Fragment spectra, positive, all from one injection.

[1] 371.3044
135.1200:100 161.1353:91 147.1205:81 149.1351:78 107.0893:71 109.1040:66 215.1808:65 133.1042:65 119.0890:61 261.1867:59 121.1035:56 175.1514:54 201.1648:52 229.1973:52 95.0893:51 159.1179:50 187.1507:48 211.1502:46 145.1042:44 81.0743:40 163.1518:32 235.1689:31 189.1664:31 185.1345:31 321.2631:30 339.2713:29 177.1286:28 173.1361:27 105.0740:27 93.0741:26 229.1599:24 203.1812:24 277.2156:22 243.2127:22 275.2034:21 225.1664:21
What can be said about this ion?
By mass alone: 159.1179 C12H15+. No confident formula. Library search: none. Elutes at 424 s.

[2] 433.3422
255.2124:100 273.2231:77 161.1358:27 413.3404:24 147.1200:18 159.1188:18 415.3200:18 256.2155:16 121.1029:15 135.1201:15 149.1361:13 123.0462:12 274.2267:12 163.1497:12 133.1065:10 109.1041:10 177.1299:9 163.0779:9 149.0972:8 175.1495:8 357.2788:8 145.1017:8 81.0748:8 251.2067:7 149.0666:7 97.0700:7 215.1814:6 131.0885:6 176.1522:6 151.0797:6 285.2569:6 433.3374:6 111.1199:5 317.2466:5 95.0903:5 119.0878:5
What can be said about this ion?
By mass alone: 163.1497 C12H19+, 159.1188 C12H15+, 121.1029 C9H13+. Ranked ion formulas (unconfirmed): C26H45N2O3+ (score 0.10, explains 62%). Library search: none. Elutes at 432 s.

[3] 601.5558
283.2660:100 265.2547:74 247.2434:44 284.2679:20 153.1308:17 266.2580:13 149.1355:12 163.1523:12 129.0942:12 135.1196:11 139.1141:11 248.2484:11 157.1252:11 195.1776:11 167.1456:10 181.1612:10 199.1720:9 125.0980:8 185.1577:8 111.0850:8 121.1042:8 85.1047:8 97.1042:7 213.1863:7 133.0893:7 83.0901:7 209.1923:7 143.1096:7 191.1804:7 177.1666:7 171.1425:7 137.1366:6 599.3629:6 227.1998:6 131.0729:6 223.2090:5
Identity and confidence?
By mass alone: 167.1456 C11H19O+, 139.1141 C9H15O+, 125.0980 C8H13O+. Ranked ion formulas (unconfirmed): C40H73O3+ (score 0.44, explains 50%). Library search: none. Elutes at 438 s.

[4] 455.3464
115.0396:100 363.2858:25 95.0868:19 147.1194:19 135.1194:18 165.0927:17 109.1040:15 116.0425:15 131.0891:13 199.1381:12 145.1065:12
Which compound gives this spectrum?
By mass alone: 115.0396 C5H7O3+, 95.0868 C7H11+. No confident formula. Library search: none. Elutes at 441 s.

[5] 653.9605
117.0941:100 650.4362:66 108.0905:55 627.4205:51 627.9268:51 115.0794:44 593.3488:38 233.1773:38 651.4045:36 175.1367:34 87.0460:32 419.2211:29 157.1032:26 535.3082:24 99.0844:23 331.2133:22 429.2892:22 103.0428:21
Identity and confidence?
By mass alone: 157.1032 C12H13+, 87.0460 C4H7O2+. No confident formula. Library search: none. Elutes at 481 s.

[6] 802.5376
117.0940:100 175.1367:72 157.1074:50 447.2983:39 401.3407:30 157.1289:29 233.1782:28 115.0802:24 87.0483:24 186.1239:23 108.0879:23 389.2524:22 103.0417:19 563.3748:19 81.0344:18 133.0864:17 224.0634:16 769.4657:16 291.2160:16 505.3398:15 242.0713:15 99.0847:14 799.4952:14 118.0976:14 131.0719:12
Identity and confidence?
Tentative composition C46H77NO8P+. This scan alone may not settle the call. Elutes at 499 s.

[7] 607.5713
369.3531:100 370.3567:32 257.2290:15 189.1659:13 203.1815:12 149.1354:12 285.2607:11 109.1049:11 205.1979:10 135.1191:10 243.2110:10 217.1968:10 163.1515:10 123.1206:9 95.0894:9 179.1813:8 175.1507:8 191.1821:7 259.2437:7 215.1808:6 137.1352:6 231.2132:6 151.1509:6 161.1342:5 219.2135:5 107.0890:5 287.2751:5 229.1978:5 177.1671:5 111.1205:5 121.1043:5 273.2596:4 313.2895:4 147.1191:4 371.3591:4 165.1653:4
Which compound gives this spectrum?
By mass alone: 161.1342 C12H17+, 135.1191 C10H15+. No confident formula. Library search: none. Elutes at 508 s.

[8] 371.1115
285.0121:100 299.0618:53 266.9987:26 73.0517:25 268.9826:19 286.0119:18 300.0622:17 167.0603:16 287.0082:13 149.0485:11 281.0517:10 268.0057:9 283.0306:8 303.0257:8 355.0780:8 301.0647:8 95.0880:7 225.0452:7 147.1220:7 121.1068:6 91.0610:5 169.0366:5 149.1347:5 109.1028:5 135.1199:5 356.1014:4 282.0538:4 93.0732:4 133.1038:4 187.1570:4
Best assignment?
Likely siloxane background ion. Elutes at 511 s.

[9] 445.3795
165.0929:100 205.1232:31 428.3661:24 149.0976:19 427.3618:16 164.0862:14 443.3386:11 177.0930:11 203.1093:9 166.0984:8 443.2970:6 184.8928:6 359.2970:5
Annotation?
Ranked ion formulas (unconfirmed): C28H49N2O2+ (score 0.35, explains 60%). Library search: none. Elutes at 539 s.

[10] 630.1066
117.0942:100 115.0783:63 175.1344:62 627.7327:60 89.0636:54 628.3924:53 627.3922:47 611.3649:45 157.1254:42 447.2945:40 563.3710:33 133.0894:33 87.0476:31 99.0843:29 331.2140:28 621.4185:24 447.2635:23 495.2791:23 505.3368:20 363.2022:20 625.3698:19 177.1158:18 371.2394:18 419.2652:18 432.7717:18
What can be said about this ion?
Likely siloxane background ion. This scan alone may not settle the call. Elutes at 541 s.

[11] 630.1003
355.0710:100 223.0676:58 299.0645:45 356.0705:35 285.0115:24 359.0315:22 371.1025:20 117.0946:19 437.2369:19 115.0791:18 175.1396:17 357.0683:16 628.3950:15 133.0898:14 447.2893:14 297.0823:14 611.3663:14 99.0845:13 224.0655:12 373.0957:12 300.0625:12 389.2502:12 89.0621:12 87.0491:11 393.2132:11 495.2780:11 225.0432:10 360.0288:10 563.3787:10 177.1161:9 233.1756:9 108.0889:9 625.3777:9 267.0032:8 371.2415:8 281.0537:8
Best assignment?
Likely siloxane background ion. Elutes at 542 s.

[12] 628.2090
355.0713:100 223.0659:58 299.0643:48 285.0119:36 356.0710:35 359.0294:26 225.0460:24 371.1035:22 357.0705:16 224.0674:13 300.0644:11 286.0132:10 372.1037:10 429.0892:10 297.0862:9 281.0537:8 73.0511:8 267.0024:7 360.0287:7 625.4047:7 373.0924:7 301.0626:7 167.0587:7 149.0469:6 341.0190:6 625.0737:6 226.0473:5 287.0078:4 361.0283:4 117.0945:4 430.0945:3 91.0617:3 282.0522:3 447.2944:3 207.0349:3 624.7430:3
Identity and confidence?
Likely siloxane background ion. Elutes at 544 s.

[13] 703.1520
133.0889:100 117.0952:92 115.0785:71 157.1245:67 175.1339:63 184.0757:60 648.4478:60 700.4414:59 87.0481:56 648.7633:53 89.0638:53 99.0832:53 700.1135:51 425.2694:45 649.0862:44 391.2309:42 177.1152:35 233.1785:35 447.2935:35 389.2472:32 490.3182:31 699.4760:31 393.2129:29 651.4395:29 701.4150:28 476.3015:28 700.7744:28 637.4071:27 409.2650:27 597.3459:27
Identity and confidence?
Likely siloxane background ion. This scan alone may not settle the call. Elutes at 569 s.

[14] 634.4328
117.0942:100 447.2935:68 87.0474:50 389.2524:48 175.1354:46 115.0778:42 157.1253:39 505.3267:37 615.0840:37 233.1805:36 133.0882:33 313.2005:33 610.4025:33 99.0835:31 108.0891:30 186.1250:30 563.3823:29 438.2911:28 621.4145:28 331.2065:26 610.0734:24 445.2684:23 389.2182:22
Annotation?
Tentative composition C34H61NNaO8+. Another ion of the same compound would help confirm this. Elutes at 573 s.

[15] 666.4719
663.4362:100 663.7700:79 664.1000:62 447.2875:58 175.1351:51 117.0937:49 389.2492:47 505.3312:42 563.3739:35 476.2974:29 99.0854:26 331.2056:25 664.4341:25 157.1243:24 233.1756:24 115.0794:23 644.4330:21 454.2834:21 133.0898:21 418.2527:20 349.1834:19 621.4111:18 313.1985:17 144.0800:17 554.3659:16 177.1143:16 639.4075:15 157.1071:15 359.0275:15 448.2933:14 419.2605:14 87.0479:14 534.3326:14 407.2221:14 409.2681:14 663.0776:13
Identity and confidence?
Precursor loses C2H7N to 621.4111. By mass alone: 157.1243 C9H17O2+. No confident formula. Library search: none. Elutes at 576 s.

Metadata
MS platform: impact
Study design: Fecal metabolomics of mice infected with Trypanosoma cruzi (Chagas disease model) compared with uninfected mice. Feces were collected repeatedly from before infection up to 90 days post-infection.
This injection: run type: pooled QC; method: LC-MS C18 positive ESI, maXis Impact
